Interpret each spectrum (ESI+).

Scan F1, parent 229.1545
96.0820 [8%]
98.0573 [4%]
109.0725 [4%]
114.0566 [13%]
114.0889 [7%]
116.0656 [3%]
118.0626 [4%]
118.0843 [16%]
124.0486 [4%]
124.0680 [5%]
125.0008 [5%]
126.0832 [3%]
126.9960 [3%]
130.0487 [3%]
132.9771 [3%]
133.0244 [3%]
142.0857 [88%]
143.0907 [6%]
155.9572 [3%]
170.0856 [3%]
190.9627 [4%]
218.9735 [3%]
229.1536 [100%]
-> [M+H]+ of C11H20N2O3; best candidate, uncertain: Tmap, CC(C(=O)N1CCCC1C(=O)[O-])[N+](C)(C)C. A better scan would help confirm this. RT 0.3 min.
Candidates for C11H20N2O3 [M+H]+, with the chance of each: Tmap, CC(C(=O)N1CCCC1C(=O)[O-])[N+](C)(C)C, p=0.67 | other, p=0.33
Fragment ions: 142.0857 C7H12NO2+ (loss of C4H9NO) | 229.1536 C11H21N2O3+ precursor

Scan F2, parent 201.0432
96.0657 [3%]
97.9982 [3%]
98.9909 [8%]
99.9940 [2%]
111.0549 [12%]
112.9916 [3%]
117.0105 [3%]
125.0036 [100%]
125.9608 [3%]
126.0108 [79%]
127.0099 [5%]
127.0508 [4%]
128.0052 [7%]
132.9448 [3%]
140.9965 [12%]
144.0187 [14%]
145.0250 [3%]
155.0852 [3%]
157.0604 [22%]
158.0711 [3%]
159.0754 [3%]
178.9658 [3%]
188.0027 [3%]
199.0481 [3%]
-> C6H9N4O2S+; most likely C6H8N4O2S as [M+H]+. No structure assigned. A better scan would help confirm this. RT 0.3 min.
Candidates for C6H8N4O2S [M+H]+, with the chance of each: 2-(2-amino-1,3-thiazol-4-yl)-2-methoxyiminoacetamide, CON=C(C(N)=O)c1csc(N)n1, p=0.45 | other, p=0.55
Fragment ions: 111.0549 C5H7N2O+ (loss of CH2N2OS) | 125.0036 C4H3N3S+• | 126.0108 C4H4N3S+ (loss of C2H5NO2) | 127.0508 C5H7N2O2+ (loss of CH2N2S)

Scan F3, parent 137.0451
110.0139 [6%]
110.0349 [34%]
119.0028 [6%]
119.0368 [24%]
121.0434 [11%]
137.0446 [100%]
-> Likely Allopurinol, Oc1ncnc2n[nH]cc12 or a close isomer (C5H4N4O, [M+H]+). RT 0.4 min.

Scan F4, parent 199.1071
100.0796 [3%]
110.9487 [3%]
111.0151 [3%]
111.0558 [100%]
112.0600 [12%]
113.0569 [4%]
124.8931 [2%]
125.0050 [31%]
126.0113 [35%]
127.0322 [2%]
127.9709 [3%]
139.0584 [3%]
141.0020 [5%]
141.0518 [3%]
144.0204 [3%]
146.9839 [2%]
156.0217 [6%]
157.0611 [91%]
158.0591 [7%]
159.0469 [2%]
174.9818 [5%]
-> C9H15N2O3+; most likely C9H14N2O3 as [M+H]+. No structure assigned. RT 0.5 min.
Fragment ions: 111.0558 C5H7N2O+ (loss of C4H8O2) | 157.0611 C6H9N2O3+ (loss of C3H6)

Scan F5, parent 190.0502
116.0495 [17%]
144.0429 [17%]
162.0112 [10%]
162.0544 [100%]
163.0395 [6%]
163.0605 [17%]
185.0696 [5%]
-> Likely Kynurenic acid, O=C(O)c1cc(=O)c2ccccc2[nH]1 (C10H7NO3, [M+H]+). Likely class: Quinolines and derivatives. RT 1.3 min.
Candidates for C10H7NO3 [M+H]+, with the chance of each: Kynurenic acid, O=C(O)c1cc(=O)c2ccccc2[nH]1, p=0.79 | 8-hydroxy-2-quinolinecarboxylic acid, O=C(O)c1ccc2cccc(O)c2n1, p=0.05 | other, p=0.16
Fragment ions: 116.0495 C8H6N+ (loss of C2H2O3) | 162.0544 C9H8NO2+ (loss of CO) | 163.0395 C9H7O3+ (loss of HCN)

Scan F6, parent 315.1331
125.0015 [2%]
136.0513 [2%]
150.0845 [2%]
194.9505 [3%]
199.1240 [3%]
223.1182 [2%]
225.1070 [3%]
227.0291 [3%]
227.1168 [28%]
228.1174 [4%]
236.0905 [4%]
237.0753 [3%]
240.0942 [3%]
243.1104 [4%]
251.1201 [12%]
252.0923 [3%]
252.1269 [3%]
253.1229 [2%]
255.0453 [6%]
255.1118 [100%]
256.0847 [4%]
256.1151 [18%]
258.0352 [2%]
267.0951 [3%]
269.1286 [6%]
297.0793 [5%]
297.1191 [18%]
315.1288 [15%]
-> C17H19N2O4+; most likely C17H18N2O4 as [M+H]+. No structure assigned. A better scan would help confirm this. RT 2.6 min.
Candidates for C17H18N2O4 [M+H]+, with the chance of each: DMCM, CCc1c(C(=O)OC)ncc2[nH]c3cc(OC)c(OC)cc3c12, p=0.11 | CC(=O)OC1CCn2c3c(c(C)c21)C(=O)C(N1CC1)=C(C)C3=O, p=0.06 | other, p=0.83
Fragment ions: 227.1168 C14H15N2O+ (loss of C3H4O3) | 236.0905 C12H14NO4+ (loss of C5H5N) | 255.1118 C15H15N2O2+ (loss of C2H4O2) | 269.1286 C16H17N2O2+ (loss of CH2O2)

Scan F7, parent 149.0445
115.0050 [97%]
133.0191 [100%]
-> Ion formula probably C5H9O5+. A better scan would help confirm this. Some main peaks are unassigned, so the spectrum may be mixed. RT 3.1 min.

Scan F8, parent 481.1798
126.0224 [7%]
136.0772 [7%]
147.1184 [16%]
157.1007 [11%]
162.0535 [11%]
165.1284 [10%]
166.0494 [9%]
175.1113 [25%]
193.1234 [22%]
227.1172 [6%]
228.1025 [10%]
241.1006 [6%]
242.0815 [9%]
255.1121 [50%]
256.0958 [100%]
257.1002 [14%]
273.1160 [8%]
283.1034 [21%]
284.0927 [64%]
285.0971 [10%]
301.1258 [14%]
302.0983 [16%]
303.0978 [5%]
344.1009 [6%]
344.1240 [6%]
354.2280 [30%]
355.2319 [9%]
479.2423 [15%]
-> Ion formula probably C22H29N2O10+. A better scan would help confirm this. RT 3.3 min.
Fragment ions: 157.1007 C12H13+ | 166.0494 C8H8NO3+ | 175.1113 C12H15O+ | 227.1172 C14H15N2O+ | 228.1025 C14H14NO2+ | 241.1006 C19H13+ | 242.0815 C14H12NO3+ | 255.1121 C15H15N2O2+ | 256.0958 C15H14NO3+ | 273.1160 C9H21O9+ | 283.1034 C10H19O9+ (loss of C12H10N2O) | 284.0927 C16H14NO4+ (loss of C6H15NO6) | 301.1258 C14H21O7+ (loss of C8H8N2O3) | 302.0983 C13H18O8+• | 303.0978 C15H15N2O5+ (loss of C7H14O5)

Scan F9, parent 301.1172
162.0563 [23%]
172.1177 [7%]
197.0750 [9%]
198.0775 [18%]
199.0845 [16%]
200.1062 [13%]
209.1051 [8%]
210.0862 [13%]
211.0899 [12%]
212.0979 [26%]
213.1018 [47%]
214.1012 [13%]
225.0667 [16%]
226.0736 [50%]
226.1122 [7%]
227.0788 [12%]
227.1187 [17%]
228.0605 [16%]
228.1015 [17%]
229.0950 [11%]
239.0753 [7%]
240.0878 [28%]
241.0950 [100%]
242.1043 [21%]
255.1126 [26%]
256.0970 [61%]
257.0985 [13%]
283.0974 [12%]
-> C16H17N2O4+; most likely C16H16N2O4 as [M+H]+. No structure assigned. RT 3.3 min.
Fragment ions: 198.0775 C12H10N2O+• | 199.0845 C9H13NO4+• | 200.1062 C13H14NO+ (loss of C3H3NO3) | 213.1018 C13H13N2O+ (loss of C3H4O3) | 225.0667 C13H9N2O2+ (loss of C3H8O2) | 226.0736 C13H10N2O2+• | 227.1187 C14H15N2O+ (loss of C2H2O3) | 228.1015 C14H14NO2+ (loss of C2H3NO2) | 240.0878 C14H12N2O2+• | 242.1043 C14H14N2O2+• | 255.1126 C15H15N2O2+ (loss of CH2O2) | 256.0970 C15H14NO3+ (loss of CH3NO)

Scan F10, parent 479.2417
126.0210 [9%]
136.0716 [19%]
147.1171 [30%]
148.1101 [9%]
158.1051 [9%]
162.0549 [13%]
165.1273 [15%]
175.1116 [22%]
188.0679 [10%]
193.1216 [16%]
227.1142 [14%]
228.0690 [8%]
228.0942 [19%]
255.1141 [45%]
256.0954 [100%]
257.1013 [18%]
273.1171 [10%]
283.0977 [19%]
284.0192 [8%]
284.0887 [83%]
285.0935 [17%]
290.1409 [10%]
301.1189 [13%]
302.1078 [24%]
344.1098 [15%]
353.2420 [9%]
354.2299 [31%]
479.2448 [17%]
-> Fragments with one fitting formula: 165.1273 C11H17O+, 147.1171 C11H15+. No formula scored well. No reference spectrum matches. RT 3.3 min.

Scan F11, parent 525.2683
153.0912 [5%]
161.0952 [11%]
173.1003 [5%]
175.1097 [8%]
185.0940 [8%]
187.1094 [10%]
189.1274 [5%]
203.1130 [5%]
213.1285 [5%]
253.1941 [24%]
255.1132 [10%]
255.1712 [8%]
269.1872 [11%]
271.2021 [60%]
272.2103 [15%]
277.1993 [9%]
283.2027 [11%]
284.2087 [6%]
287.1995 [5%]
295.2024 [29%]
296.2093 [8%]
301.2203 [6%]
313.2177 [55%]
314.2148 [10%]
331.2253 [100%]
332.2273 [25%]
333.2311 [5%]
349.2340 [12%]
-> Ion formula probably C27H41O10+. A better scan would help confirm this. RT 3.7 min.

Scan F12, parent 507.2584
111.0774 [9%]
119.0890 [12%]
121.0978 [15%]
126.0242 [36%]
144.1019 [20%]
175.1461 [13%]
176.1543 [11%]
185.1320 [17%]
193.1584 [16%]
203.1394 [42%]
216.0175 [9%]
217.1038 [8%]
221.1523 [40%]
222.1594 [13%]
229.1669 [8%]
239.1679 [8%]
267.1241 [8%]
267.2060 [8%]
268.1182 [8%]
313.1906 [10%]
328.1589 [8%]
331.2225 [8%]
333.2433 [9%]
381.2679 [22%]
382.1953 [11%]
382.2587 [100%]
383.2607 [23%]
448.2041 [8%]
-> Ion formula probably C27H39O9+. A better scan would help confirm this. Some main peaks are unassigned, so the spectrum may be mixed. RT 3.8 min.

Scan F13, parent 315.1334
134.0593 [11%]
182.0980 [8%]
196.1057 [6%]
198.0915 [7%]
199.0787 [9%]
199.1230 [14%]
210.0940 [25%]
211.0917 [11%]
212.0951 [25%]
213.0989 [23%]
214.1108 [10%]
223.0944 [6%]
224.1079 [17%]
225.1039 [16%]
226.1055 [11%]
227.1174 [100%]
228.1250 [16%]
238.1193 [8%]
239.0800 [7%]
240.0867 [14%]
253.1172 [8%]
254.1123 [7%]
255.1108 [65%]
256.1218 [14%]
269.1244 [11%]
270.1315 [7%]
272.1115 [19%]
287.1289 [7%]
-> C17H19N2O4+; most likely C17H18N2O4 as [M+H]+. No structure assigned. RT 3.8 min.
Fragment ions: 134.0593 C8H8NO+ (loss of C9H11NO3) | 198.0915 C13H12NO+ (loss of C4H7NO3) | 199.1230 C13H15N2+ (loss of C4H4O4) | 212.0951 C13H12N2O+• | 213.0989 C10H15NO4+• | 226.1055 C11H16NO4+ (loss of C6H3N) | 227.1174 C14H15N2O+ (loss of C3H4O3) | 228.1250 C14H16N2O+• | 239.0800 C14H11N2O2+ (loss of C3H8O2) | 255.1108 C15H15N2O2+ (loss of C2H4O2)

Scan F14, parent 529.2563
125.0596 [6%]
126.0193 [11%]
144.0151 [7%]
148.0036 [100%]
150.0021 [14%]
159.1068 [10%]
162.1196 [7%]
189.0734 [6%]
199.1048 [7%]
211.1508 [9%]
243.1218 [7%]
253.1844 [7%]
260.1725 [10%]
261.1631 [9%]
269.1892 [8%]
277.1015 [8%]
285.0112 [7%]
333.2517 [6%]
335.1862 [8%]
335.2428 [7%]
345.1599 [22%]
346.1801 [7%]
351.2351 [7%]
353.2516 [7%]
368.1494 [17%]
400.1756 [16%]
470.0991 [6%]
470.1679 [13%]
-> Fragments with one fitting formula: 125.0596 C7H9O2+. No formula scored well. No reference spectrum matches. RT 3.8 min.

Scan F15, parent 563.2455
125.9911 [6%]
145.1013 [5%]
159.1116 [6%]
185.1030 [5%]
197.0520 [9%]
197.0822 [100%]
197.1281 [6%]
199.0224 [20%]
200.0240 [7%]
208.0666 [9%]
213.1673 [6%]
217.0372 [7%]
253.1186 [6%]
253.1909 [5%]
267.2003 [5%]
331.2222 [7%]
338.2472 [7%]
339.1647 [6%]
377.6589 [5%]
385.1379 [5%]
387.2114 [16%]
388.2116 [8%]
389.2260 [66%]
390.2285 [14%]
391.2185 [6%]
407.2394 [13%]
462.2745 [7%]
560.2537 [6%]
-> Ion formula probably C27H40NaO11+. A better scan would help confirm this. RT 3.9 min.

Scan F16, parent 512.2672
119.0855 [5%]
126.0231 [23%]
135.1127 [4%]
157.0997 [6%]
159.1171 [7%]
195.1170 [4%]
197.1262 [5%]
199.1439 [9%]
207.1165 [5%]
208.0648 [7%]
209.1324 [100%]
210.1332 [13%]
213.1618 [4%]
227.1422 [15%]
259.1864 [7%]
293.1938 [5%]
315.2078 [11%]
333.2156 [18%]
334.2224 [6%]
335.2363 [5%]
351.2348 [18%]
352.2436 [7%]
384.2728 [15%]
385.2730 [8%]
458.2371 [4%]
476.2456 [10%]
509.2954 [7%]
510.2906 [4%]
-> C26H42NO7S+; most likely C26H41NO7S as [M+H]+. No structure assigned. Likely class: Steroids and steroid derivatives. RT 3.9 min.
Candidates for C26H41NO7S [M+H]+, with the chance of each: CC(CCC(=O)NCCS(=O)(=O)O)C1CCC2C3C(O)CC4=CC(=O)CCC4(C)C3CC(O)C12C (in silico), p=0.11 | other, p=0.89
Fragment ions: 119.0855 C9H11+ | 159.1171 C12H15+ | 195.1170 C15H15+ | 207.1165 C16H15+ | 209.1324 C16H17+ | 227.1422 C16H19O+ | 334.2224 C16H32NO6+ (loss of C10H10OS) | 335.2363 C24H31O+ (loss of C2H11NO6S) | 385.2730 C25H37O3+ (loss of CH5NO4S) | 458.2371 C26H36NO4S+ (loss of 3 H2O) | 476.2456 C26H38NO5S+ (loss of 2 H2O)

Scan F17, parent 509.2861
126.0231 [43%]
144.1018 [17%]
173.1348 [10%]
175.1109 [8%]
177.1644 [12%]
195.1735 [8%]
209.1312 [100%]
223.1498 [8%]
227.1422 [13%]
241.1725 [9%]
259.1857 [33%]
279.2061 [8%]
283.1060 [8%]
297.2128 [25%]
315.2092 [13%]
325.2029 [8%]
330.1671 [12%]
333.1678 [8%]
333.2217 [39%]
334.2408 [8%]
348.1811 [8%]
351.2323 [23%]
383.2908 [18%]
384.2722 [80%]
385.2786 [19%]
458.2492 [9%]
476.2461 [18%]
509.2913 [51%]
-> Fragments with one fitting formula: 144.1018 C7H14NO2+. No formula scored well. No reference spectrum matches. RT 3.9 min.

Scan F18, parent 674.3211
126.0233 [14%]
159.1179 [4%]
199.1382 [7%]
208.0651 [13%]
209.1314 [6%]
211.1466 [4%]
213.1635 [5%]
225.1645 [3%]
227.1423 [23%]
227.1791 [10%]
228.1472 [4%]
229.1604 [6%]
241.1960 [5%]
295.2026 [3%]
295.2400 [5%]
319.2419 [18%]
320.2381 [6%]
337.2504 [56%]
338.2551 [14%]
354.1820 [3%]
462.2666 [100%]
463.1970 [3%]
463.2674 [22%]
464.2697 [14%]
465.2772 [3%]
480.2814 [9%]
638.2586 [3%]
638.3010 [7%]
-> Ion formula probably C32H52NO12S+. RT 4.0 min.
Fragment ions: 209.1314 C16H17+ | 211.1466 C16H19+ | 213.1635 C16H21+ | 227.1423 C16H19O+ | 227.1791 C17H23+ | 229.1604 C13H25OS+ | 241.1960 C18H25+ | 295.2400 C22H31+ | 319.2419 C24H31+ | 337.2504 C24H33O+ | 480.2814 C22H42NO10+ (loss of C10H10O2S) | 638.3010 C32H48NO10S+ (loss of 2 H2O)

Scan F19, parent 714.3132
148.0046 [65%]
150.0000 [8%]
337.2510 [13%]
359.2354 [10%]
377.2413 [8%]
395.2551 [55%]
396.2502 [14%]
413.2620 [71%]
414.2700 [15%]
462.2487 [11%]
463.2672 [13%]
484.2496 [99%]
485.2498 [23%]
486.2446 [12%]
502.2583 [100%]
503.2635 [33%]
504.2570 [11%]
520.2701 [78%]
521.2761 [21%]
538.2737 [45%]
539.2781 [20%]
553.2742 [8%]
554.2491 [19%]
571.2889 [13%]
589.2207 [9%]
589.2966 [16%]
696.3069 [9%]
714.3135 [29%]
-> C32H53NNaO13S+; most likely C32H53NO13S as [M+Na]+. No structure assigned. Likely class: Steroids and steroid derivatives. RT 4.0 min.
Candidates for C32H53NO13S [M+Na]+, with the chance of each: CC(CCC(=O)NCCS(=O)(=O)O)C1CCC2C3C(O)CC4CC(OC5OC(C(=O)O)C(O)C(O)C5O)CCC4(C)C3CC(O)C12C (in silico), p=0.15 | other, p=0.85
Fragment ions: 395.2551 C24H36NaO3+ | 396.2502 C23H35NNaO3+ | 414.2700 C18H40NO9+ | 714.3135 C32H53NNaO13S+ precursor

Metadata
Source given for the study: animalia
Instrument: maXis
Preparation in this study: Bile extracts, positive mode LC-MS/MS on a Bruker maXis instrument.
Method: positive mode LC-MS/MS, maXis
Material: bile
Dataset: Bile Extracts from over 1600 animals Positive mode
